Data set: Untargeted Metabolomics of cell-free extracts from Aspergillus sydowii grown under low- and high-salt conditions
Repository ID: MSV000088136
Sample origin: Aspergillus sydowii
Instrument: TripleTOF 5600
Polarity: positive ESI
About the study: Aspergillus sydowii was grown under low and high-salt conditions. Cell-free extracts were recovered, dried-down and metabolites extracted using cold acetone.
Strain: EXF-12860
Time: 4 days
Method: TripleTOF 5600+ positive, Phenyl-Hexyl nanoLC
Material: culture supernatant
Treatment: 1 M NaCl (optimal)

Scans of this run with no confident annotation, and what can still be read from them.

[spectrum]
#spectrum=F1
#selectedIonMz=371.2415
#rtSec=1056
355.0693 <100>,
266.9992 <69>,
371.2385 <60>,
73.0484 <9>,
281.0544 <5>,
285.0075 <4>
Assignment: Likely siloxane background ion. Confidence 0.95.

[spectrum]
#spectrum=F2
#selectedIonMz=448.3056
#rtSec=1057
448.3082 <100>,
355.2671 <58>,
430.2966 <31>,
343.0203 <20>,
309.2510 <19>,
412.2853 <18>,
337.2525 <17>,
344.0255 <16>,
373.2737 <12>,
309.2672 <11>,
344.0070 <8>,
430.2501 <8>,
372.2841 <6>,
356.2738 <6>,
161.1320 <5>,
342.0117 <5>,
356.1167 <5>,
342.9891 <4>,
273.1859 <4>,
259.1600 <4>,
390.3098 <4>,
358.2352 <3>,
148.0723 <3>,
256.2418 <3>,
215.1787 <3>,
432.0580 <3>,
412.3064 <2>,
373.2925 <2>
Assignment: Likely formula C26H41NO5 ([M+H]+, ion C26H42NO5+). Likely class: Steroids and steroid derivatives. Confidence 0.80.
Candidates for C26H41NO5 [M+H]+, with the chance of each: 7-oxo-glycolithocholate, CC(CCC(=O)NCC(=O)O)C1CCC2C3C(=O)CC4CC(O)CCC4(C)C3CCC12C (0.06); CC(CCC(=O)NCC(=O)O)C1CCC2C3CCC4CC(O)CCC4(C)C3CC(=O)C12C (in silico) (0.05); something else (0.89)
Peak formulas, by exact mass: 161.1320: C12H17+; 215.1787: C16H23+; 273.1859: C18H25O2+ loss of C8H17NO3; 337.2525: C24H33O+ loss of C2H9NO4; 355.2671: C24H35O2+ loss of C2H7NO3; 358.2352: C22H32NO3+ loss of C4H10O2; 373.2737: C24H37O3+ loss of C2H5NO2; 412.2853: C26H38NO3+ loss of 2 H2O; 430.2966: C26H40NO4+ loss of H2O; 448.3082: precursor

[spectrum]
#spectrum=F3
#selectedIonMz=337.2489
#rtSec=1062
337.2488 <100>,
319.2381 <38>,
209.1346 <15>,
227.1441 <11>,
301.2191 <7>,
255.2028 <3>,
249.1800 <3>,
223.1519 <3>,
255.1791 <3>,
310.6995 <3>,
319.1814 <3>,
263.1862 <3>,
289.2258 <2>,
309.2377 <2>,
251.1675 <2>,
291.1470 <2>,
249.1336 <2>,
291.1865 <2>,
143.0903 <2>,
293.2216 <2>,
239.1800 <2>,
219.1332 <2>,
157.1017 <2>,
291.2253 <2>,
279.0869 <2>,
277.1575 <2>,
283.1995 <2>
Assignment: Losses from the precursor: H2O to 319.2381. Candidate ion formulas, none certain: C19H33N2O3+ (51% of fragment height). The first would be C19H32N2O3 as [M+H]+. If C19H33N2O3+: main product ions: 319.2381 C19H31N2O2+, 293.2216 C17H29N2O2+, 289.2258 C18H29N2O+, 283.1995 C15H27N2O3+, 239.1800 C18H23+, 227.1441 C16H19O+, 209.1346 C16H17+, 157.1017 C12H13+. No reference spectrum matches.

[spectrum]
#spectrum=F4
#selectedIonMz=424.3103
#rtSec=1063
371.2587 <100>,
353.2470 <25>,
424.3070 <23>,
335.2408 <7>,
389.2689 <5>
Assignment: Likely formula C24H38O5 ([M+NH4]+, ion C24H42NO5+). Likely class: Steroids and steroid derivatives. Confidence 0.91.
Candidates for C24H38O5 [M+NH4]+, with the chance of each: 3-alpha-7-beta-12-keto, CC(CCC(=O)O)C1CCC2C3C(O)CC4CC(O)CCC4(C)C3CC(=O)C12C (0.30); 3alpha,12beta-Dihydroxy-11-oxo-5beta-cholan-24-oic Acid, CC(CCC(=O)O)C1CCC2C3CCC4CC(O)CCC4(C)C3C(=O)C(O)C12C (0.03); 6beta,12alpha-Dihydroxy-3-oxo-5beta-cholan-24-oic Acid, CC(CCC(=O)O)C1CCC2C3CC(O)C4CC(=O)CCC4(C)C3CC(O)C12C (0.03); something else (0.64)
Peak formulas, by exact mass: 335.2408: C24H31O+ loss of H11NO4; 353.2470: C24H33O2+ loss of H9NO3; 371.2587: C24H35O3+ loss of 2 H2O + NH3; 389.2689: C24H37O4+ loss of H2O + NH3; 424.3070: precursor

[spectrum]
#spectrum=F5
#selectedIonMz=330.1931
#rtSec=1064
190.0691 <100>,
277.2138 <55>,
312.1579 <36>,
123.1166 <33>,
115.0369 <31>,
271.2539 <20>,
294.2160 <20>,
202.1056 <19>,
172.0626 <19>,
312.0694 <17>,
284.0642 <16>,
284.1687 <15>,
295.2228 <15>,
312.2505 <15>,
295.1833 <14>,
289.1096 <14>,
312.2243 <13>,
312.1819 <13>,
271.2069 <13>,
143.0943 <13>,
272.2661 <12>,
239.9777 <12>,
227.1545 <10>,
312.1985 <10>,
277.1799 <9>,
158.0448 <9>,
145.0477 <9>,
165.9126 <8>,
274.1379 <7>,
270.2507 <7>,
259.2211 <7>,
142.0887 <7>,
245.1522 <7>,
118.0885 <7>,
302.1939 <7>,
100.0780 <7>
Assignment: Losses from the precursor: H2O to 312.1819, HCl to 294.2160. No confident formula. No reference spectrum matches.

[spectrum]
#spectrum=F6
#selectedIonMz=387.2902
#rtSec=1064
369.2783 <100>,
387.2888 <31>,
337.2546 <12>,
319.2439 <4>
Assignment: Likely Cholic Acid, Methyl Ester, COC(=O)CCC(C)C1CCC2C3C(O)CC4CC(O)CCC4(C)C3CC(O)C12C or a close isomer (C25H42O5, [M+H-2H2O]+). Likely class: Steroids and steroid derivatives. Confidence 0.77.
Candidates for C25H42O5 [M+H-2H2O]+, with the chance of each: Cholic Acid, Methyl Ester, COC(=O)CCC(C)C1CCC2C3C(O)CC4CC(O)CCC4(C)C3CC(O)C12C (0.46); Homocholic acid, CC(CCCC(=O)O)C1CCC2C3C(O)CC4CC(O)CCC4(C)C3CC(O)C12C (0.05); something else (0.49)
Peak formulas, by exact mass: 319.2439: C24H31+ loss of CH8O3; 337.2546: C24H33O+ loss of CH6O2; 369.2783: C25H37O2+ loss of H2O; 387.2888: precursor

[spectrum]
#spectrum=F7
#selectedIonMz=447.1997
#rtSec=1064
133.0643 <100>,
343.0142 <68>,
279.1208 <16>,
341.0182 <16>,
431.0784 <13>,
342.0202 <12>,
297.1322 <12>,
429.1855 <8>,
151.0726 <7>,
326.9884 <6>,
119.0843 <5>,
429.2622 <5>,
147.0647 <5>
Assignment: Likely formula C24H30O8 ([M+H]+, ion C24H31O8+). Confidence 0.76.
Peak formulas, by exact mass: 119.0843: C9H11+; 133.0643: C9H9O+; 147.0647: C6H11O4+; 279.1208: C15H19O5+ loss of C9H12O3; 297.1322: C15H21O6+ loss of C9H10O2

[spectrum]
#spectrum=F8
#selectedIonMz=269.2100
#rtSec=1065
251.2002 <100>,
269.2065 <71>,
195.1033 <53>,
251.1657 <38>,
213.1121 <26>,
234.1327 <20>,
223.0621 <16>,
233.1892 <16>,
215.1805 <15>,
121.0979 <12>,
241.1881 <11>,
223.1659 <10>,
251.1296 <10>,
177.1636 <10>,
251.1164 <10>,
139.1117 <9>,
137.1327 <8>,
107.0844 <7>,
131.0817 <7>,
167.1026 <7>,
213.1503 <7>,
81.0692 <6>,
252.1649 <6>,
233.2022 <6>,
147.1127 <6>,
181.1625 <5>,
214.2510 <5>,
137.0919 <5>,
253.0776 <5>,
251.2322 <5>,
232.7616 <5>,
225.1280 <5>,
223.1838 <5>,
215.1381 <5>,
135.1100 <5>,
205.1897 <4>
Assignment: Losses from the precursor: H2O to 251.2002, 2 H2O to 233.1892, 3 H2O to 215.1805. No confident formula. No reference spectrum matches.

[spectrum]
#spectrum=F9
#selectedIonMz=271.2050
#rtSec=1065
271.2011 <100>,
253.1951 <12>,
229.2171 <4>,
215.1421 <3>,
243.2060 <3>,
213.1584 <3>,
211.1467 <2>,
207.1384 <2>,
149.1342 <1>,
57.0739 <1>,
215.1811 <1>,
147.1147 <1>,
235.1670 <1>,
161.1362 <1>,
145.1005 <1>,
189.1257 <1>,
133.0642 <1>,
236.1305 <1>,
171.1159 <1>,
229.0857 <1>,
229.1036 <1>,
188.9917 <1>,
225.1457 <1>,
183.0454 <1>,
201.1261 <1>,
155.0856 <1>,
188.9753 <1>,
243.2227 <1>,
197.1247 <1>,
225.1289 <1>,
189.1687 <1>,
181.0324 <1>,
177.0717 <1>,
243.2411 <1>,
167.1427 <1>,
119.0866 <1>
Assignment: Losses from the precursor: H2O to 253.1951, C4H8 to 215.1421. Small ions: 149.1342 C11H17+. No confident formula. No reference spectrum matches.

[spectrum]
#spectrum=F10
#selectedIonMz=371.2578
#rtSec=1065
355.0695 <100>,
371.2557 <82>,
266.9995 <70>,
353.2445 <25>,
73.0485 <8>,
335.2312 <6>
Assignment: Ion formula probably C24H35O3+. Much of the strong signal is not assigned to this ion.

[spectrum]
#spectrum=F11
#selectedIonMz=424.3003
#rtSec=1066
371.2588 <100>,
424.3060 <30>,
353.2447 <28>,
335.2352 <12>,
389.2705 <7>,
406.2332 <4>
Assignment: Tentatively 3-Dehydrocholic acid, CC(CCC(=O)O)C1CCC2C3C(O)CC4CC(=O)CCC4(C)C3CC(O)C12C (C24H38O5, [M+NH4]+). Likely class: Steroids and steroid derivatives. Confidence 0.67.
Candidates for C24H38O5 [M+NH4]+, with the chance of each: 3-Dehydrocholic acid, CC(CCC(=O)O)C1CCC2C3C(O)CC4CC(=O)CCC4(C)C3CC(O)C12C (0.67); something else (0.33)
Peak formulas, by exact mass: 335.2352: C24H31O+ loss of H11NO4; 353.2447: C24H33O2+ loss of H9NO3; 371.2588: C24H35O3+ loss of 2 H2O + NH3; 389.2705: C24H37O4+ loss of H2O + NH3; 424.3060: precursor

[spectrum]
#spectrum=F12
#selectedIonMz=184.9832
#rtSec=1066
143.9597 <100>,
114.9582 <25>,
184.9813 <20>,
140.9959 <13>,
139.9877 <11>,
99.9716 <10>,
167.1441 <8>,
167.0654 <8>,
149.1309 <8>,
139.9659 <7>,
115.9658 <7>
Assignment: Likely inorganic or metal-containing ion. Confidence 0.80.

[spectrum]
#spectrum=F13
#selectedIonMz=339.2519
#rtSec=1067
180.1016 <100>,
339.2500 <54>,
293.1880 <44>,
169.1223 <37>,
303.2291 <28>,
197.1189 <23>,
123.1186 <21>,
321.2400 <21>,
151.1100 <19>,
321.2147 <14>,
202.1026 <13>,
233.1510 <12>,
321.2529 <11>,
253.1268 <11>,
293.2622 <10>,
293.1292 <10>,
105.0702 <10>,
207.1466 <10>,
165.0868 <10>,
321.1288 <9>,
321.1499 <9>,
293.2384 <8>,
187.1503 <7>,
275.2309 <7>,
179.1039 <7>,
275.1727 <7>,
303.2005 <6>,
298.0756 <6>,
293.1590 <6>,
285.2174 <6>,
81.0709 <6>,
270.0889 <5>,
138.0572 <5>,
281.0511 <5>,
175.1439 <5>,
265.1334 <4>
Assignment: Ion formula probably C20H35O4+.

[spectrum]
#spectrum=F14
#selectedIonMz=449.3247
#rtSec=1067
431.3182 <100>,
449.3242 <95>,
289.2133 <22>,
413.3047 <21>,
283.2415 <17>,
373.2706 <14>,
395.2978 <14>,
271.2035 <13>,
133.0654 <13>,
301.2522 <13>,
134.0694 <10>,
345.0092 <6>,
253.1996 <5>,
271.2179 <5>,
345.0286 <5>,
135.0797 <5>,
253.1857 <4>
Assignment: Likely formula C27H44O5 ([M+H]+, ion C27H45O5+). Confidence 0.75.
Peak formulas, by exact mass: 133.0654: C9H9O+; 135.0797: C9H11O+; 271.2035: C19H27O+ loss of C8H18O4; 283.2415: C21H31+ loss of C6H14O5; 301.2522: C21H33O+ loss of C6H12O4; 373.2706: C24H37O3+ loss of C3H8O2; 395.2978: C27H39O2+ loss of 3 H2O; 413.3047: C27H41O3+ loss of 2 H2O; 431.3182: C27H43O4+ loss of H2O; 449.3242: precursor

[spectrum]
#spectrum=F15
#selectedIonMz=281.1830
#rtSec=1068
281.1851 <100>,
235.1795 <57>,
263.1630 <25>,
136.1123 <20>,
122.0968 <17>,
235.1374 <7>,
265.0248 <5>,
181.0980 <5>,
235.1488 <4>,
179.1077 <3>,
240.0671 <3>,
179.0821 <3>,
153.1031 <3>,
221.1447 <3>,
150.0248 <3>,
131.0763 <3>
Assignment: Losses from the precursor: CH2O2 to 235.1795. No confident formula. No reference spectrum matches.

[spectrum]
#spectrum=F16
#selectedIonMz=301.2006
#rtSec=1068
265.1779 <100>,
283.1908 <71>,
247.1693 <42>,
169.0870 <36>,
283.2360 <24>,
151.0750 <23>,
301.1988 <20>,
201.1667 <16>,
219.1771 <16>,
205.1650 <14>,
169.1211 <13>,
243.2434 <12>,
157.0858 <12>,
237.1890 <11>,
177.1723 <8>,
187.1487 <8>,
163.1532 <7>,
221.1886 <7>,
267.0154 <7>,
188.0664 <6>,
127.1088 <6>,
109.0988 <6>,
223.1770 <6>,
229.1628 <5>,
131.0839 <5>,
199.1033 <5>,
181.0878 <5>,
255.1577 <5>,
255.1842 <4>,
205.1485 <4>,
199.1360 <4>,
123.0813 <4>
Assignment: Likely formula C16H28O5 ([M+H]+, ion C16H29O5+). Confidence 0.75.
Peak formulas, by exact mass: 123.0813: C8H11O+ loss of C8H18O4; 151.0750: C9H11O2+ loss of C7H18O3; 157.0858: C8H13O3+ loss of C8H16O2; 169.0870: C9H13O3+ loss of C7H16O2; 169.1211: C10H17O2+ loss of C6H12O3; 187.1487: C14H19+ loss of C2H10O5; 221.1886: C15H25O+ loss of CH4O4; 247.1693: C16H23O2+ loss of 3 H2O; 255.1577: C14H23O4+ loss of C2H6O; 265.1779: C16H25O3+ loss of 2 H2O; 283.1908: C16H27O4+ loss of H2O; 301.1988: precursor
